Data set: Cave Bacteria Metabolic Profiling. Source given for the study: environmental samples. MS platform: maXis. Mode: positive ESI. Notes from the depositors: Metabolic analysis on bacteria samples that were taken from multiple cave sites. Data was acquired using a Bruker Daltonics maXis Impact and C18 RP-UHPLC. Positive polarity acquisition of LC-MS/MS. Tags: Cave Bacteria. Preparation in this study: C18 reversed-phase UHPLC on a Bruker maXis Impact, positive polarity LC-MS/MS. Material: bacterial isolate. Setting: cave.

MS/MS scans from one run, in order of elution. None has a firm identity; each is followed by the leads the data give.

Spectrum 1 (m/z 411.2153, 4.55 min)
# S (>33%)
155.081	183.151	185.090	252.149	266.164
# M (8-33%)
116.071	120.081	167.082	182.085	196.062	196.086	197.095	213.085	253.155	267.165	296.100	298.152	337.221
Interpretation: By mass alone: 116.071 C5H10NO2+. Formula: undetermined. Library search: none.

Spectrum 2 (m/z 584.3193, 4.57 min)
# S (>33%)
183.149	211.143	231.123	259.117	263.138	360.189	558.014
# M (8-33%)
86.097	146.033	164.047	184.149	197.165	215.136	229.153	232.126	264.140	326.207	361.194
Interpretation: By mass alone: 86.097 C5H12N+. Formula: undetermined. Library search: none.

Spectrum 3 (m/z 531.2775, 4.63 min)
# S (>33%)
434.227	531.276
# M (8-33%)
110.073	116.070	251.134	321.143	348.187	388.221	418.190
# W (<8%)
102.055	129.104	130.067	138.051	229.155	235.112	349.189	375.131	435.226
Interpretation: C25H40N4NaO7+; most likely C25H40N4O7 as [M+Na]+. No structure assigned. This scan alone may not settle the call. (p = 0.90).
Assigned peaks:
  531.276: C25H40N4NaO7+ precursor
  375.131: C15H20N4NaO6+
  235.112: C17H15O+
  130.067: C9H8N+
  129.104: C6H13N2O+
  116.070: C5H10NO2+
  102.055: C4H8NO2+

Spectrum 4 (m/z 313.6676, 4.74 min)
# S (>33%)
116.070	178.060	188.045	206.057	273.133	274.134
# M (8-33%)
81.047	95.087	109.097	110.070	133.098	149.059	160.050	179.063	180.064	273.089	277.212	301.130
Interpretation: By mass alone: 95.087 C7H11+. Formula: undetermined. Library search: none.

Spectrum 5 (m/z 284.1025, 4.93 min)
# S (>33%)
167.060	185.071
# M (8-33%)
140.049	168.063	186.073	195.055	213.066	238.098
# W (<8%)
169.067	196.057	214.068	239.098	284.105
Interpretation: [M+H]+ of C15H13N3O3; best candidate, uncertain: 2-(9H-pyrido[3,4-b]indole-3-carbonylamino)propanoic acid, CC(NC(=O)c1cc2c(cn1)[nH]c1ccccc12)C(=O)O. (p = 0.51).
Assigned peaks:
  284.105: C15H14N3O3+ precursor
  238.098: C14H12N3O+ (loss of CH2O2)
  213.066: C12H9N2O2+ (loss of C3H5NO)
  195.055: C12H7N2O+ (loss of C3H7NO2)
  185.071: C11H9N2O+ (loss of C4H5NO2)
  167.060: C11H7N2+
  140.049: C10H6N+
Structure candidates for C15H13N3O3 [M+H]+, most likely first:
  51% 2-(9H-pyrido[3,4-b]indole-3-carbonylamino)propanoic acid, CC(NC(=O)c1cc2c(cn1)[nH]c1ccccc12)C(=O)O
  8% CC(NC(=O)c1nccc2c1[nH]c1ccccc12)C(=O)O (in silico)
  41% other

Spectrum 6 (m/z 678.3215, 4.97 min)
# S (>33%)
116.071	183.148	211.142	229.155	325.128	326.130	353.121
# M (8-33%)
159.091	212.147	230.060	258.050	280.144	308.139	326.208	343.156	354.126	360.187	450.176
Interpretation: By mass alone: 116.071 C5H10NO2+. Formula: undetermined. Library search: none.

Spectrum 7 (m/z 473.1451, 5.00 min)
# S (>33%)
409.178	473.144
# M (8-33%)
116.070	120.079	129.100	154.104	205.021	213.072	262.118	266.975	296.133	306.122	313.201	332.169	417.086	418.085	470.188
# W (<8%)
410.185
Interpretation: Mass differences fit C4H8 to 417.086. By mass alone: 116.070 C5H10NO2+. Formula: undetermined. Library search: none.

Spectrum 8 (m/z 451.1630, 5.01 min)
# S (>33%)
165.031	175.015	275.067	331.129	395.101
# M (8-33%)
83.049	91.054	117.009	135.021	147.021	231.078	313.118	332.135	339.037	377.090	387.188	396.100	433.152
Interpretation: Ion formula probably C19H33O8P2+. (p = 0.61).
Assigned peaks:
  433.152: C19H31O7P2+ (loss of H2O)
  395.101: C15H25O8P2+ (loss of C4H8)
  377.090: C15H23O7P2+ (loss of C4H10O)
  339.037: C11H17O8P2+
  313.118: C15H22O5P+
  175.015: C6H8O4P+
  165.031: C5H10O4P+
  147.021: C5H8O3P+
  135.021: C4H8O3P+
  91.054: C7H7+
  83.049: C5H7O+

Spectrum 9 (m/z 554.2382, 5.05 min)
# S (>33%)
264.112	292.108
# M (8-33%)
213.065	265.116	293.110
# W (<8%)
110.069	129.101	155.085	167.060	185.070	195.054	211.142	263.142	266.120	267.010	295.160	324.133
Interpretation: Ion formula probably C31H32N5O5+. (p = 0.53).
Assigned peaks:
  292.108: C17H14N3O2+
  264.112: C16H14N3O+
  213.065: C12H9N2O2+

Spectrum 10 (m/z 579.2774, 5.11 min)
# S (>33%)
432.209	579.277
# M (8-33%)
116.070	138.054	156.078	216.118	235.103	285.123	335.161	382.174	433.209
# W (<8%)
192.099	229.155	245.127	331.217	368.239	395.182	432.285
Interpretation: By mass alone: 116.070 C5H10NO2+. Formula: undetermined. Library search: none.

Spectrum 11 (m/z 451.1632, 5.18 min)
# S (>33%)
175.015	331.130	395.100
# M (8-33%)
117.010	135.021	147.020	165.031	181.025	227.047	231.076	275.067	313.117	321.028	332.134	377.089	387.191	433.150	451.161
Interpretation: Ion formula probably C19H33O8P2+. (p = 0.61).
Assigned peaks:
  451.161: C19H33O8P2+ precursor
  433.150: C19H31O7P2+ (loss of H2O)
  395.100: C15H25O8P2+ (loss of C4H8)
  377.089: C15H23O7P2+ (loss of C4H10O)
  321.028: C11H15O7P2+
  313.117: C15H22O5P+
  231.076: C10H16O4P+
  181.025: C5H10O5P+
  175.015: C6H8O4P+
  165.031: C5H10O4P+
  147.020: C5H8O3P+

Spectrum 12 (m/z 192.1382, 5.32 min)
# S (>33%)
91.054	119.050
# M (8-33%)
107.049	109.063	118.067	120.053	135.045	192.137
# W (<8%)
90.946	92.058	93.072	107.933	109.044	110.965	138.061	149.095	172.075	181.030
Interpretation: Composition C12H18NO+; not identified further. This scan alone may not settle the call. (p = 0.97).
Assigned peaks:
  192.137: C12H18NO+ precursor
  149.095: C10H13O+ (loss of C2H5N)
  119.050: C8H7O+ (loss of C4H11N)
  109.063: C7H9O+ (loss of C5H9N)
  107.049: C7H7O+ (loss of C5H11N)
  93.072: C7H9+ (loss of C5H9NO)
  91.054: C7H7+

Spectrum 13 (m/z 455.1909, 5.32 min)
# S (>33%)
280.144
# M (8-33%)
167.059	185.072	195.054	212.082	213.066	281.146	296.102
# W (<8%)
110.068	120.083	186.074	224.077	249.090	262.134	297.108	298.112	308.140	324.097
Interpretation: Ion formula probably C23H27N4O6+. (p = 0.53).
Assigned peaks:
  308.140: C18H18N3O2+
  296.102: C16H14N3O3+
  280.144: C17H18N3O+
  262.134: C17H16N3+
  213.066: C12H9N2O2+
  212.082: C12H10N3O+
  195.054: C12H7N2O+
  185.072: C11H9N2O+
  167.059: C11H7N2+

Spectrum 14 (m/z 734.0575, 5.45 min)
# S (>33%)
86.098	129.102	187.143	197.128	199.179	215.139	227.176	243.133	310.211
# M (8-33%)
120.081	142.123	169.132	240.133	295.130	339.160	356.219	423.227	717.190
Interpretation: By mass alone: 86.098 C5H12N+. Often a marker: 86.098 (leucine or isoleucine immonium); isomers are possible. Formula: undetermined. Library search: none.

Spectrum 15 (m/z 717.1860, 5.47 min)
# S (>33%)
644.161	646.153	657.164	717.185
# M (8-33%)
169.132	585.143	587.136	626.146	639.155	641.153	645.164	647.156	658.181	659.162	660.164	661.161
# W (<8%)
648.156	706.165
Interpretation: Mass differences fit C2H4O2 to 657.164, C5H8O4 to 585.143. Formula: undetermined. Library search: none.

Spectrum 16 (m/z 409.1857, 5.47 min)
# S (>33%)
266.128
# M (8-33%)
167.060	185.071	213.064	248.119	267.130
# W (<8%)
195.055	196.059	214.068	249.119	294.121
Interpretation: [M+H]+ of C22H24N4O4; a weak lead is CC(C)C(NC(=O)c1cc2c(cn1)[nH]c1ccccc12)C(=O)N1CCCC1C(=O)O or something close to it. (p = 0.63).
Assigned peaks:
  294.121: C17H16N3O2+
  266.128: C16H16N3O+
  248.119: C16H14N3+
  195.055: C12H7N2O+
  185.071: C11H9N2O+
  167.060: C11H7N2+
Structure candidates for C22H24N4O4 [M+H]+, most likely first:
  63% CC(C)C(NC(=O)c1cc2c(cn1)[nH]c1ccccc12)C(=O)N1CCCC1C(=O)O
  37% other

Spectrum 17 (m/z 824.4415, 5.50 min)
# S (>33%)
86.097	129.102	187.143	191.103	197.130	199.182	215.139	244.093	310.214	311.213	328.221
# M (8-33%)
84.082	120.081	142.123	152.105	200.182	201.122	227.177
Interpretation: By mass alone: 86.097 C5H12N+, 84.082 C5H10N+. Often a marker: 86.097 (leucine or isoleucine immonium), 84.082 (lysine or pipecolate immonium); isomers are possible. Formula: undetermined. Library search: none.

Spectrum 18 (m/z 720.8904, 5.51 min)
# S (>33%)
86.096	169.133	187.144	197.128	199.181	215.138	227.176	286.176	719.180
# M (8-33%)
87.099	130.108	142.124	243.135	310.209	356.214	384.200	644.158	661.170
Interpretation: By mass alone: 142.124 C8H16NO+, 86.096 C5H12N+. Often a marker: 86.096 (leucine or isoleucine immonium); isomers are possible. Formula: undetermined. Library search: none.

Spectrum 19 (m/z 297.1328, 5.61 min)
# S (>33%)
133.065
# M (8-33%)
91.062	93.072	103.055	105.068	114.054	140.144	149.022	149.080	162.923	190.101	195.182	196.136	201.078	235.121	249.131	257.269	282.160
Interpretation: Mass differences fit CH4S to 249.131. By mass alone: 93.072 C7H9+. Formula: undetermined. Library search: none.

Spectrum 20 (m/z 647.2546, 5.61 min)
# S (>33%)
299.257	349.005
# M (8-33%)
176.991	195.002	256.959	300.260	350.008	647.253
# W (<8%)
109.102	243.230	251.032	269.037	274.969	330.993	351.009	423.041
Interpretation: C24H50NaO14P2+; most likely C24H50O14P2 as [M+Na]+. No structure assigned.

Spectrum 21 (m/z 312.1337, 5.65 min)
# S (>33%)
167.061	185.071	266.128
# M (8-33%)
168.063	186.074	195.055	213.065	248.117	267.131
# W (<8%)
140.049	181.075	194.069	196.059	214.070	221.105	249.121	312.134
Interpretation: [M+H]+ of C17H17N3O3; best candidate, uncertain: CC(C)C(NC(=O)c1cc2c(cn1)[nH]c1ccccc12)C(=O)O. (p = 0.58).
Assigned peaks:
  312.134: C17H18N3O3+ precursor
  266.128: C16H16N3O+ (loss of CH2O2)
  248.117: C16H14N3+ (loss of CH2O2 + H2O)
  213.065: C12H9N2O2+ (loss of C5H9NO)
  195.055: C12H7N2O+
  185.071: C11H9N2O+
  181.075: C12H9N2+
  167.061: C11H7N2+
  140.049: C10H6N+
Structure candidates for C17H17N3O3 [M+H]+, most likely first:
  58% CC(C)C(NC(=O)c1cc2c(cn1)[nH]c1ccccc12)C(=O)O
  5% CC(C)C(NC(=O)c1nccc2c1[nH]c1ccccc12)C(=O)O (in silico)
  37% other

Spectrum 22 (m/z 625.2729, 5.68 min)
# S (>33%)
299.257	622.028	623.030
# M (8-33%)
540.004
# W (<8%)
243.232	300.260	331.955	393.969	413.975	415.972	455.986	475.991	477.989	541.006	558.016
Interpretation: Ion formula probably C24H51O14P2+. This scan alone may not settle the call. Much of the strong signal is not assigned to this ion.

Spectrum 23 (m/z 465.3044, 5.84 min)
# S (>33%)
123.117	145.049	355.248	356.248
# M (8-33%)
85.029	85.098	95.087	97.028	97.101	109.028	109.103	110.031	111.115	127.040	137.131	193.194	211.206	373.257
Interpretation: Ion formula probably C23H45O9+. (p = 0.65).
Assigned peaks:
  373.257: C20H37O6+ (loss of C3H8O3)
  355.248: C20H35O5+
  211.206: C14H27O+
  193.194: C14H25+
  145.049: C6H9O4+
  137.131: C10H17+
  127.040: C6H7O3+
  123.117: C9H15+
  109.103: C8H13+
  109.028: C6H5O2+
  97.101: C7H13+
  97.028: C5H5O2+
  95.087: C7H11+
  85.029: C4H5O2+

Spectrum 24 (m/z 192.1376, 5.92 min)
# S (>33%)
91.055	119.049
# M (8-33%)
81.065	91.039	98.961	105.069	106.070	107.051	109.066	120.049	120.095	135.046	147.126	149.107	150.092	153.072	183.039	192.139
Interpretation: [M+H]+ of C12H17NO; best candidate, uncertain: DEET, CCN(CC)C(=O)c1cccc(C)c1. Class: Benzene and substituted derivatives. (p = 0.57).
Assigned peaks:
  192.139: C12H18NO+ precursor
  150.092: C9H12NO+ (loss of C3H6)
  119.049: C8H7O+ (loss of C4H11N)
  109.066: C7H9O+ (loss of C5H9N)
  107.051: C7H7O+ (loss of C5H11N)
  105.069: C8H9+ (loss of C4H9NO)
  91.055: C7H7+
Structure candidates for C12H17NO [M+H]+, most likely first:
  57% DEET, CCN(CC)C(=O)c1cccc(C)c1
  43% other

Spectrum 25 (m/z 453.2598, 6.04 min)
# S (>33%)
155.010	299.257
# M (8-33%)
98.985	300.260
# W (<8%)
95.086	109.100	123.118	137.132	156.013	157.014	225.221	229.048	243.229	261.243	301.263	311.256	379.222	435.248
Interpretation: Ion formula probably C21H42O8P+. Class: Glycerophospholipids. (p = 0.81).
Assigned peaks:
  435.248: C21H40O7P+ (loss of H2O)
  299.257: C18H35O3+
  243.229: C15H31O2+
  155.010: C3H8O5P+
  123.118: C9H15+
  98.985: H4O4P+
  95.086: C7H11+
